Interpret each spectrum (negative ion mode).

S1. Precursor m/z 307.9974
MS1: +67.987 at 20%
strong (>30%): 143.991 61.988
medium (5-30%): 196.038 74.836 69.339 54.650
Likely salt cluster ion: C6H9NO9Na3-. A better scan would help confirm this. Confidence 0.94. Observed at 24.0 min. Energy setting: 30.

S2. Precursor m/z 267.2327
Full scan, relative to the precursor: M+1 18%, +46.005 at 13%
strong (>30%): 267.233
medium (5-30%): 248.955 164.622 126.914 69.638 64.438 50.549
Ion formula probably C17H31O2-. A better scan would help confirm this. Observed at 24.0 min. Energy setting: 30.

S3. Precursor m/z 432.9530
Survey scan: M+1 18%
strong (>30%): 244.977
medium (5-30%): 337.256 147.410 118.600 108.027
Reads as inorganic or metal-containing ion. A better scan would help confirm this. Confidence 0.78. Observed at 24.0 min. Energy setting: 30.

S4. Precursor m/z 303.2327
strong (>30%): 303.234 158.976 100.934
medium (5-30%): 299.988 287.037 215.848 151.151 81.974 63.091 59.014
The ion is C20H31O2-. A better scan would help confirm this. Some main peaks are unassigned, so the spectrum may be mixed. The spectrum may be mixed. Observed at 24.0 min. Energy setting: 30.

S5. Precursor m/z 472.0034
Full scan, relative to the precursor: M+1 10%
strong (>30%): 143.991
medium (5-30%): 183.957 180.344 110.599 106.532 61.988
Likely salt cluster ion: C10H15NO13Na5-. A better scan would help confirm this. Confidence 0.69. Observed at 24.1 min. Energy setting: 30.

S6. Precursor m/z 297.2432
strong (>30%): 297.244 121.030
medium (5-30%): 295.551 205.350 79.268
The ion is C18H33O3-. A better scan would help confirm this. The spectrum may be mixed. Observed at 24.1 min. Energy setting: 30.

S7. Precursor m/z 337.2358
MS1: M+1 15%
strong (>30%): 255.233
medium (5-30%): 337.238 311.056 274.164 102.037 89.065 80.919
Ion formula probably C18H34NaO4-. Another ion of the same compound would help confirm this. Confidence 0.74. Observed at 24.1 min. Energy setting: 30.
Peak assignments: m/z 337.238 C18H34NaO4- (precursor); m/z 255.233 C16H31O2-

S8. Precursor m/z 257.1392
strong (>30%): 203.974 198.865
Ion formula probably C13H21O5-. A better scan would help confirm this. The spectrum may be mixed. Observed at 24.1 min. Energy setting: 30.

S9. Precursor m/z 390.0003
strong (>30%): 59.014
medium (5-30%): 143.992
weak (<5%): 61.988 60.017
Likely salt cluster ion: C8H12NO11Na4-. Confidence 0.97. The spectrum may be mixed. Observed at 24.1 min. Energy setting: 30.

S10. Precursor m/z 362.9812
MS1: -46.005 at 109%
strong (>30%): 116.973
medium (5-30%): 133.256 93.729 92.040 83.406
Likely salt cluster ion: C8H12O8ClNa4-. A better scan would help confirm this. Confidence 0.90. Observed at 24.1 min. Energy setting: 30.

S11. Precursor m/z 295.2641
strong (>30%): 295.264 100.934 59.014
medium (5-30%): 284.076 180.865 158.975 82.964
Ion formula probably C19H35O2-. A better scan would help confirm this. The spectrum may be mixed. Observed at 24.1 min. Energy setting: 30.

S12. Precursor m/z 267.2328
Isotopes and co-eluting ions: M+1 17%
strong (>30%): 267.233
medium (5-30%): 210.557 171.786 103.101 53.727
Ion formula probably C17H31O2-. A better scan would help confirm this. Observed at 24.1 min. Energy setting: 30.

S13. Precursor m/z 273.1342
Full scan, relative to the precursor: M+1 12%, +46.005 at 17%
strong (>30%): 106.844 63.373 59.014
Ion formula probably C13H21O6-. A better scan would help confirm this. Some main peaks are unassigned, so the spectrum may be mixed. Observed at 24.1 min. Energy setting: 30.

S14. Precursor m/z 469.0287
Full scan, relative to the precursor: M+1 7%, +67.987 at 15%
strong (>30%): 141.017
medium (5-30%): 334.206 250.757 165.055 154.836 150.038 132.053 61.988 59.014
Likely salt cluster ion: C12H18O12Na5-. A better scan would help confirm this. Confidence 0.90. Observed at 24.1 min. Energy setting: 30.

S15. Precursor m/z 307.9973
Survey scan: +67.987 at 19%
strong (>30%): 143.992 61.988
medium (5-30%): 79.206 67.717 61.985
Likely salt cluster ion: C6H9NO9Na3-. A better scan would help confirm this. Confidence 0.93. Observed at 24.1 min. Energy setting: 30.

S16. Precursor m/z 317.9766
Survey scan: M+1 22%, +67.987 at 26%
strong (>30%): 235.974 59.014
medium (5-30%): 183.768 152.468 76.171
Likely salt cluster ion: C6H11NO8PNaK-. A better scan would help confirm this. Confidence 0.93. Observed at 24.1 min. Energy setting: 30.

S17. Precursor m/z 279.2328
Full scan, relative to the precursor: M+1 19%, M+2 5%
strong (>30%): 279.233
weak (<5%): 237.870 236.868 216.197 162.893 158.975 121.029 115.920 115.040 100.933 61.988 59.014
The ion is C18H31O2-. Observed at 24.1 min. Energy setting: 30.

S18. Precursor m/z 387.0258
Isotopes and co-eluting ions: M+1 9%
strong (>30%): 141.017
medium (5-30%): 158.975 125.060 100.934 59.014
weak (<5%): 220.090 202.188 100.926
Likely salt cluster ion: C10H15O10Na4-. Confidence 0.89. Observed at 24.1 min. Energy setting: 30.

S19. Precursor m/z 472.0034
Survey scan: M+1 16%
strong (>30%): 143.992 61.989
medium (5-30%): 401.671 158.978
Likely salt cluster ion: C10H15NO13Na5-. A better scan would help confirm this. Confidence 0.69. Observed at 24.2 min. Energy setting: 30.

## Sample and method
Mass spectrometer: Thermo Orbitrap ID-X Tribrid
Method: negative mode lipidomics, C18
Run type: pooled QC
Run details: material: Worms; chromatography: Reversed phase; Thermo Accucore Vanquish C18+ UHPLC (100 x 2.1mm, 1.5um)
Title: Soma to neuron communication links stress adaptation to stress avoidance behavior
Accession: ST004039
